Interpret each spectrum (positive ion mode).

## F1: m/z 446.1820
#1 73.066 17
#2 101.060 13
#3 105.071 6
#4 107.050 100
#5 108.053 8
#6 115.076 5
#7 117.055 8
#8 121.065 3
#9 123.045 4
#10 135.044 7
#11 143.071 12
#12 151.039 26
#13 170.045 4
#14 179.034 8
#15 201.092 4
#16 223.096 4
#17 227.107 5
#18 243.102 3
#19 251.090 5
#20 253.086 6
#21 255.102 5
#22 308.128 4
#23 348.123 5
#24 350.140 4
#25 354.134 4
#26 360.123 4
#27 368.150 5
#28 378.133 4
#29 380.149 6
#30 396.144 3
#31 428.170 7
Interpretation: Tentative composition C23H28NO8+. This scan alone may not settle the call. Confidence 0.76. Retention time: 335 s.
Peak formulas, by exact mass: m/z 73.066 C4H9O+ | m/z 101.060 C5H9O2+ | m/z 105.071 C8H9+ | m/z 107.050 C7H7O+ | m/z 115.076 C6H11O2+ | m/z 117.055 C5H9O3+ | m/z 123.045 C7H7O2+ | m/z 135.044 C8H7O2+ | m/z 151.039 C8H7O3+ | m/z 170.045 C7H8NO4+ | m/z 179.034 C9H7O4+ | m/z 227.107 C15H15O2+ | m/z 253.086 C16H13O3+ | m/z 255.102 C16H15O3+ | m/z 308.128 C19H18NO3+ | m/z 348.123 C21H18NO4+ (loss of C2H10O4) | m/z 368.150 C21H22NO5+ (loss of C2H6O3) | m/z 380.149 C22H22NO5+ (loss of CH6O3) | m/z 428.170 C23H26NO7+ (loss of H2O)

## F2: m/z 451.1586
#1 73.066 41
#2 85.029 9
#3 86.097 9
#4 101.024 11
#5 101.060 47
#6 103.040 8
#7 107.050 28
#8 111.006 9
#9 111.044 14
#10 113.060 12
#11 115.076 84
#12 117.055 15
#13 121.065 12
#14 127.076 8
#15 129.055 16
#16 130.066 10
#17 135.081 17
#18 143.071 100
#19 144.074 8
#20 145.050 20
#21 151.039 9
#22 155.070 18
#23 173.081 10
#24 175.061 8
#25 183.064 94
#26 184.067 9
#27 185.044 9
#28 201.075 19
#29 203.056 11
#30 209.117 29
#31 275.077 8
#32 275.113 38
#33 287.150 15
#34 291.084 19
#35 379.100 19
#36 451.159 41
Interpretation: Formula candidates: C20H28NaO10+, score 0.10. By mass alone: 130.066 C9H8N+, 117.055 C5H9O3+, 107.050 C7H7O+, 103.040 C4H7O3+, 101.060 C5H9O2+, 101.024 C4H5O3+, 86.097 C5H12N+, 85.029 C4H5O2+, 73.066 C4H9O+. Retention time: 334 s.

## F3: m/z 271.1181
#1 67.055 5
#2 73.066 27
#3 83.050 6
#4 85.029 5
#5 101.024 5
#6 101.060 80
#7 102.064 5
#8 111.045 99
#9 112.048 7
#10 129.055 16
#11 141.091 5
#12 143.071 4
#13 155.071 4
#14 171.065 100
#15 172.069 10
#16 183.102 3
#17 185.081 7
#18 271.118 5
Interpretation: Formula candidates: C13H19O6+, score 0.80. If right, neutral C13H18O6, [M+H]+. If C13H19O6+: assigned ions: 185.081 C9H13O4+, 171.065 C8H11O4+, 155.071 C8H11O3+, 141.091 C8H13O2+, 129.055 C6H9O3+, 111.045 C6H7O2+, 101.060 C5H9O2+, 101.024 C4H5O3+, 85.029 C4H5O2+, 83.050 C5H7O+, 73.066 C4H9O+, 67.055 C5H7+. Retention time: 335 s.

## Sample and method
Species: Fusarium fujikuroi
Instrument: Q Exactive
Run details: medium: high-nitrogen ICI medium (60 mM NH4NO3); treatment: conditioned medium of R. solanacearum ΔrmyA mutant (no ralsolamycin); material: culture extract
Data set: Fusarium
MassIVE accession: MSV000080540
